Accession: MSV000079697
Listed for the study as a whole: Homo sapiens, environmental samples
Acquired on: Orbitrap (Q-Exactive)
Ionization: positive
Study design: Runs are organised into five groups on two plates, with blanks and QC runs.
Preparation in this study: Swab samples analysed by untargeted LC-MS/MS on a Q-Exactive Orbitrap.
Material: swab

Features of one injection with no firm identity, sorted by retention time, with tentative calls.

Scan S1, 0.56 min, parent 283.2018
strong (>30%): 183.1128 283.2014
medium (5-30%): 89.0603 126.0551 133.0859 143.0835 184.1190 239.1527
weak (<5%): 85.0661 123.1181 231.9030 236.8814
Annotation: Fragments with one fitting formula: 126.0551 C6H8NO2+, 89.0603 C4H9O2+.

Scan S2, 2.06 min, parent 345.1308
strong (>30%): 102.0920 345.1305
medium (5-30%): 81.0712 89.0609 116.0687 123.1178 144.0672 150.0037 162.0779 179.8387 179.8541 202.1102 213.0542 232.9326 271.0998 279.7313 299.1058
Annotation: Fragments with one fitting formula: 162.0779 C7H8N5+, 102.0920 C5H12NO+.

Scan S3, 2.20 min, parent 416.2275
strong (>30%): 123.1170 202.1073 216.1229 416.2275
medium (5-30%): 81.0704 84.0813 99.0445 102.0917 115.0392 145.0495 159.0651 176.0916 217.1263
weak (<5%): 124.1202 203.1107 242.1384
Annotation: Ion C20H34NO8+, likely [M+H]+ of C20H33NO8; structure open.

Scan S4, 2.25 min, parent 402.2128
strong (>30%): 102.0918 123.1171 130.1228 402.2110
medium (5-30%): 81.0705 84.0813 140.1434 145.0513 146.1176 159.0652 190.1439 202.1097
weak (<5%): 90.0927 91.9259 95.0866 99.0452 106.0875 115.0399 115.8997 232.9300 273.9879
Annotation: Tentative formulas, best first: C19H32NO8+ (score 0.77, explains 64%). If C19H32NO8+: assigned ions: 190.1439 C9H20NO3+, 159.0652 C7H11O4+, 115.0399 C5H7O3+, 99.0452 C5H7O2+, 95.0866 C7H11+, 81.0705 C6H9+.

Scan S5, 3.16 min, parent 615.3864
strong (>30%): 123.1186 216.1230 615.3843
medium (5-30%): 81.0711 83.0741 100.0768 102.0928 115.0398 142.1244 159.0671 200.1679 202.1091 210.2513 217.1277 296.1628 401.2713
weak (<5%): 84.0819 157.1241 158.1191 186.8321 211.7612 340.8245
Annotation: Fragments with one fitting formula: 159.0671 C8H7N4+, 115.0398 C5H7O3+.

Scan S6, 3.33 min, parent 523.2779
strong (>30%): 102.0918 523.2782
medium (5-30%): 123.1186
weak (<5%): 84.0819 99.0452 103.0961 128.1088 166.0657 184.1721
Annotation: Fragments with one fitting formula: 102.0918 C5H12NO+. Tentative formulas, best first: C28H40N2NaO6+ (score 0.08, explains 51%).

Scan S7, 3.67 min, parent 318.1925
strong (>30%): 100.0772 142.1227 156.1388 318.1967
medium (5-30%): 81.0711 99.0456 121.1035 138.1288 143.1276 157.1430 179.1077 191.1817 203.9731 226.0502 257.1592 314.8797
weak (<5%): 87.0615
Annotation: Fragments with one fitting formula: 156.1388 C9H18NO+, 138.1288 C9H16N+.

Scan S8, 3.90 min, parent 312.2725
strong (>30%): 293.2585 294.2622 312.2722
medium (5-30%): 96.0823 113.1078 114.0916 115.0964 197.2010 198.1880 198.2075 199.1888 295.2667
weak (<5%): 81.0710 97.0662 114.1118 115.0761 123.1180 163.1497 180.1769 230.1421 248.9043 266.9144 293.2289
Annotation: Mass differences fit H2O to 294.2622.

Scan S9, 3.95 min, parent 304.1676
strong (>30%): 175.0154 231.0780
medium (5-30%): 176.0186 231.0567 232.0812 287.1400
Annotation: Ion C14H27NO4P+, likely [M+NH4]+ of C14H23O4P; structure open.

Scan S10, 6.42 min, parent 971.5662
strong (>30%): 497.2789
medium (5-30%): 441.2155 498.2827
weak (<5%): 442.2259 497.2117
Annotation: Ion C56H86NaO8P2+, likely [2M+Na]+ of C28H43O4P; structure open. Another ion of the same compound would help confirm this.
Fragment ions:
441.2155 = C17H40NaO7P2+
497.2789 = C21H48NaO7P2+
